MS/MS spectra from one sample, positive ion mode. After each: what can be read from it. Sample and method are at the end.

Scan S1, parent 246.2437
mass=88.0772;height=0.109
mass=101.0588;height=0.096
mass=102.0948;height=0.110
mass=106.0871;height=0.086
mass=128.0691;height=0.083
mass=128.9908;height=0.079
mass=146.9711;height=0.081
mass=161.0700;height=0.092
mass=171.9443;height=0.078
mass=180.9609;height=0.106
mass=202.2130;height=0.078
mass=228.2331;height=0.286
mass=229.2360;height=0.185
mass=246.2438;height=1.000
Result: Tentative composition C14H32NO2+. RT = 278 s

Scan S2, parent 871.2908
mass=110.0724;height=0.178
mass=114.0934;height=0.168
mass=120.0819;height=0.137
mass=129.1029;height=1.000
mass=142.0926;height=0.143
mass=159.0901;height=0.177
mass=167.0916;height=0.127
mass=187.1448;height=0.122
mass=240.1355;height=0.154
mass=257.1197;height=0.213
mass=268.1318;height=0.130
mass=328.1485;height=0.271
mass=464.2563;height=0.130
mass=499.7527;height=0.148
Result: No confident match or formula. RT = 284 s

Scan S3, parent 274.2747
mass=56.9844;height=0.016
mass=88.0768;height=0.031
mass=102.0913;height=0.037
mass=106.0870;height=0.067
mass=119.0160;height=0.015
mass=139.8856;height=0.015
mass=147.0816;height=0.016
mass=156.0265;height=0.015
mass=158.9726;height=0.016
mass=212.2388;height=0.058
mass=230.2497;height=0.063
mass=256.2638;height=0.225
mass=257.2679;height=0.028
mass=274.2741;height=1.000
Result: Ion formula C16H36NO2+; adduct and structure open. RT = 318 s.
Peaks:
- 88.0768 C4H10NO+
- 102.0913 C5H12NO+
- 106.0870 C4H12NO2+
- 212.2388 C14H30N+ (loss of C2H6O2)
- 230.2497 C14H32NO+ (loss of C2H4O)
- 256.2638 C16H34NO+ (loss of H2O)
- 274.2741 C16H36NO2+ precursor
Structure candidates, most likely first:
- 0.25 Palmitic acid, CCCCCCCCCCCCCCCC(=O)O as [M+NH4]+
- 0.10 Lauryldiethanolamine, CCCCCCCCCCCCN(CCO)CCO as [M+H]+
- 0.65 other

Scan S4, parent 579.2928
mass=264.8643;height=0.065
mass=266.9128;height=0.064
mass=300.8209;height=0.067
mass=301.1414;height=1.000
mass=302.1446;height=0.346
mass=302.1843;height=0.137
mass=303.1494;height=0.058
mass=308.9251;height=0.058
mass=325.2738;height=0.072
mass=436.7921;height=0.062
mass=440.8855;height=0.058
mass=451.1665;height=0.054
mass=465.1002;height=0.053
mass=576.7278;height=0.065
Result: [2M+Na]+ of C16H22O4; a weak lead is Butyl isobutyl phthalate, CCCCOC(=O)c1ccccc1C(=O)OCC(C)C or something close to it. This ion alone may not settle the call. RT = 430 s

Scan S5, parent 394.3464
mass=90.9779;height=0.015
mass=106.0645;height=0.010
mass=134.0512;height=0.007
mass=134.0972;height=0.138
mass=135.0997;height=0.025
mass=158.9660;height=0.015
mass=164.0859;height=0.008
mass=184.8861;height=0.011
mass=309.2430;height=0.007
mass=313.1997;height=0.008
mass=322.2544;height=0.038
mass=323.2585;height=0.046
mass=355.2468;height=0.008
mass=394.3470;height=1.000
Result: Ion C28H44N+, likely [M+H]+ of C28H43N; structure open. This scan alone may not settle the call. RT = 604 s.
Peaks:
- 106.0645 C7H8N+
- 134.0972 C9H12N+
- 322.2544 C23H32N+ (loss of C5H12)
- 394.3470 C28H44N+ precursor
Structure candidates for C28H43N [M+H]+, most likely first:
- 0.30 DODPA, CC(C)(C)CC(C)(C)c1ccc(Nc2ccc(C(C)(C)CC(C)(C)C)cc2)cc1
- 0.06 CCC(C)CC(C)(C)c1ccc(Nc2ccc(C(C)(C)CC(C)(C)C)cc2)cc1
- 0.64 other

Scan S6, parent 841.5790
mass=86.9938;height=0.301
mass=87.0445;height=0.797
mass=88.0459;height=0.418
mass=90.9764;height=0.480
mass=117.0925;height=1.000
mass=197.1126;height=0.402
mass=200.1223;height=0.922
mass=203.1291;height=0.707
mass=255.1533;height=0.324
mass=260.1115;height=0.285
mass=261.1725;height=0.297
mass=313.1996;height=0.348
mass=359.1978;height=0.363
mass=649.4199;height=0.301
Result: Fragments with one fitting formula: 117.0925 C6H13O2+, 87.0445 C4H7O2+. RT = 615 s

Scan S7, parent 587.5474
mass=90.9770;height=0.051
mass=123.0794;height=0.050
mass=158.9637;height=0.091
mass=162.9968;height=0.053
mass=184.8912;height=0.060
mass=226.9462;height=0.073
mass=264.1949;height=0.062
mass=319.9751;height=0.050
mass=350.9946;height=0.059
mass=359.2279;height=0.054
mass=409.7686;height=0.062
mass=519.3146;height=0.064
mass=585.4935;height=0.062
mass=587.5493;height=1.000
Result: Ion formula C36H72N2NaO2+; adduct and structure open. This ion alone may not settle the call. RT = 617 s

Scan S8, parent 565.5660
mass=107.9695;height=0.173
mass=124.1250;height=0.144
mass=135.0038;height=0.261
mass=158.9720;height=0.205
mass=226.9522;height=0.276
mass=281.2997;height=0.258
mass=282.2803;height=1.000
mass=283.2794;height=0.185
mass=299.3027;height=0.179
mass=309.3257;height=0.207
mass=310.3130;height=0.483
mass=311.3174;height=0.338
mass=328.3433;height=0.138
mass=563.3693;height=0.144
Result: Ion formula C36H73N2O2+; adduct and structure open. This scan alone may not settle the call. Much of the strong signal is not assigned to this ion. RT = 624 s

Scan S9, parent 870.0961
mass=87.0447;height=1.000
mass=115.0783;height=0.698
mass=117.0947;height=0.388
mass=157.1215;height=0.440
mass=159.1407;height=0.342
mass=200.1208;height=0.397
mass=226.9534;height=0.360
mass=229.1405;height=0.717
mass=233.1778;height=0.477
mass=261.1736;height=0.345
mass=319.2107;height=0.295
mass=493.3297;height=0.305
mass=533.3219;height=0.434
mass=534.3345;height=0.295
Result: Fragments with one fitting formula: 87.0447 C4H7O2+. RT = 627 s

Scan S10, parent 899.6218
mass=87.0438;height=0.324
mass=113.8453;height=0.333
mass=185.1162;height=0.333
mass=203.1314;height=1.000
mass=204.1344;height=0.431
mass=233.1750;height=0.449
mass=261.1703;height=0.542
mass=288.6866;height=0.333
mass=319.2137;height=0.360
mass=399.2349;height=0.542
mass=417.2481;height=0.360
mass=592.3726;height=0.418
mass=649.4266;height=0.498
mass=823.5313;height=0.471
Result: Fragments with one fitting formula: 87.0438 C4H7O2+. RT = 640 s

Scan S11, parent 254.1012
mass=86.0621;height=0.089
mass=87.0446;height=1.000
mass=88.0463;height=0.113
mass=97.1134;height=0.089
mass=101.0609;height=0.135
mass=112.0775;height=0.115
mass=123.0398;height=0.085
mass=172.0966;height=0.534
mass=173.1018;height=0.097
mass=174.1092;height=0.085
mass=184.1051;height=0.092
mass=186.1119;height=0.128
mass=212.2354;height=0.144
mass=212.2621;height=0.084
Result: Tentative composition C10H17NNaO5+. This scan alone may not settle the call. RT = 654 s.
Peaks:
- 87.0446 C4H7O2+
- 101.0609 C5H9O2+
- 112.0775 C6H10NO+
- 172.0966 C8H14NO3+ (loss of C2H3NaO2)

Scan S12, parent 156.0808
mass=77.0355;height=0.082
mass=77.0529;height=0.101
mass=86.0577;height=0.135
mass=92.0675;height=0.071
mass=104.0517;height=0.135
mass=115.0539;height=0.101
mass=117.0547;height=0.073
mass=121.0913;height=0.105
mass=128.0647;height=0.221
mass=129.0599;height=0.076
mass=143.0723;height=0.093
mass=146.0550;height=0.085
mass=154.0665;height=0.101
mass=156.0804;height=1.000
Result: Ion formula C11H10N+; adduct and structure open. This scan alone may not settle the call. RT = 678 s

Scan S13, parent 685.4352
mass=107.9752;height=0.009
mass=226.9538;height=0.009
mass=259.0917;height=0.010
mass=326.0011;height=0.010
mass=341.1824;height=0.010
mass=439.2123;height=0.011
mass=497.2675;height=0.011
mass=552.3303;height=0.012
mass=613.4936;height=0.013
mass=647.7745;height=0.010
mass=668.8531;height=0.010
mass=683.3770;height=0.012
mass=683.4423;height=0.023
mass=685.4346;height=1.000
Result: Ion formula C42H63NaO4P+; adduct and structure open. This ion alone may not settle the call. RT = 687 s

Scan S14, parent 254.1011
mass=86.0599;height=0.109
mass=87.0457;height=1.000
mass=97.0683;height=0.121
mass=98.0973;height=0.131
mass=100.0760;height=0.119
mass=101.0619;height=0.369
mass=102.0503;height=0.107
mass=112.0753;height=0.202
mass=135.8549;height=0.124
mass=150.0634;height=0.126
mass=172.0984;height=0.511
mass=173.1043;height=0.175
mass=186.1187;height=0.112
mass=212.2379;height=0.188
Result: Ion C10H17NNaO5+, likely [M+Na]+ of C10H17NO5; structure open. This scan alone may not settle the call. RT = 716 s.
Peaks:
- 86.0599 C4H8NO+
- 87.0457 C4H7O2+
- 98.0973 C6H12N+
- 100.0760 C5H10NO+
- 112.0753 C6H10NO+
- 172.0984 C8H14NO3+ (loss of C2H3NaO2)
Structure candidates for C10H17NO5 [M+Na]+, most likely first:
- 0.37 2-[acetyl(2-acetyloxyethyl)amino]ethyl acetate, CC(=O)OCCN(CCOC(C)=O)C(C)=O
- 0.63 other

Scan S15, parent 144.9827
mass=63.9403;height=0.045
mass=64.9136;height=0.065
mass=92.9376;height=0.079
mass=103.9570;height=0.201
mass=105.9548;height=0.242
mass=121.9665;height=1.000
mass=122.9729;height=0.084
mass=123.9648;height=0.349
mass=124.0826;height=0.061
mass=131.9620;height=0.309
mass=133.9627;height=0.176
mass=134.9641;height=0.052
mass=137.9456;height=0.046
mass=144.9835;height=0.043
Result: Reads as inorganic or metal-containing ion. RT = 766 s

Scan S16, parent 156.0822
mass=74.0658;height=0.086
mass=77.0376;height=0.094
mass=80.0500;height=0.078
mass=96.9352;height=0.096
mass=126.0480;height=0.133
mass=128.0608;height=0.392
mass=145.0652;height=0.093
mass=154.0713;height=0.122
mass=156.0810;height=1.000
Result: Ion C11H10N+, likely [M+H]+ of C11H9N; structure open. This scan alone may not settle the call. RT = 776 s.
Peaks:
- 77.0376 C6H5+ (loss of C5H5N)
- 80.0500 C5H6N+ (loss of C6H4)
- 156.0810 C11H10N+ precursor
Structure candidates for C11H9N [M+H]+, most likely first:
- 0.31 4-phenylpyridine, c1ccc(-c2ccncc2)cc1
- 0.03 2-Phenylpyridine, c1ccc(-c2ccccn2)cc1
- 0.66 other

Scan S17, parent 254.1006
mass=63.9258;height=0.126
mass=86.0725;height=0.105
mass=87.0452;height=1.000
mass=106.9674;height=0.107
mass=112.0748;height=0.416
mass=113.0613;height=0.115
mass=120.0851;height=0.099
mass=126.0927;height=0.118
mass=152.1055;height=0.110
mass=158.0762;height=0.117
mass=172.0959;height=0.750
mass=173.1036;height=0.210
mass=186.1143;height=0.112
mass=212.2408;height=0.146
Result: [M+Na]+ of C10H17NO5; a weak lead is 2-[acetyl(2-acetyloxyethyl)amino]ethyl acetate, CC(=O)OCCN(CCOC(C)=O)C(C)=O or something close to it. RT = 780 s.
Peaks:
- 87.0452 C4H7O2+
- 113.0613 C6H9O2+
- 126.0927 C7H12NO+
- 152.1055 C7H15NNaO+
- 186.1143 C9H16NO3+ (loss of CHNaO2)
Structure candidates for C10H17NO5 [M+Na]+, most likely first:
- 0.30 2-[acetyl(2-acetyloxyethyl)amino]ethyl acetate, CC(=O)OCCN(CCOC(C)=O)C(C)=O
- 0.70 other

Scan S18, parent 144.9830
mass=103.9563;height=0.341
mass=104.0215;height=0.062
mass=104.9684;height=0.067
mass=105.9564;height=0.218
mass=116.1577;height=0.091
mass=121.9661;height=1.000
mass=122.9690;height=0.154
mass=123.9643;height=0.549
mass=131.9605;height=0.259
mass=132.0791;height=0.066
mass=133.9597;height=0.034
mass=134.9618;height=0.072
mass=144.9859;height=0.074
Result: Reads as inorganic or metal-containing ion. RT = 798 s

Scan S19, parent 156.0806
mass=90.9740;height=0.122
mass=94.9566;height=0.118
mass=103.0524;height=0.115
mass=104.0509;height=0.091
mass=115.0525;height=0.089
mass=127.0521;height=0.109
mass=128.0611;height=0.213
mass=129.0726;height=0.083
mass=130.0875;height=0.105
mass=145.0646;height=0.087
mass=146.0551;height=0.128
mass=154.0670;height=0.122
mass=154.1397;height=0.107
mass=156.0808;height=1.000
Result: Tentative composition C11H10N+. RT = 806 s

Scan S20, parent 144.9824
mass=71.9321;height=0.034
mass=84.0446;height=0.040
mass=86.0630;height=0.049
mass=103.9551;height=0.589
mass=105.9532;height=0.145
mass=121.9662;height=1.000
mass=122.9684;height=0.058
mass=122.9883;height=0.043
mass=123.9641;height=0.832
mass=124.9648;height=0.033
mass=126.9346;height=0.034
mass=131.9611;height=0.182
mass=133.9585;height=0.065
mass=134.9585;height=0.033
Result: Reads as inorganic or metal-containing ion. RT = 841 s

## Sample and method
Organism or sample type: Homo sapiens
Acquired on: maXis
Material: breast milk
Method: RPLC positive mode, maXis impact HD
Dataset: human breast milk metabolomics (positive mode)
Keywords: breast milk, prenatal, drugs
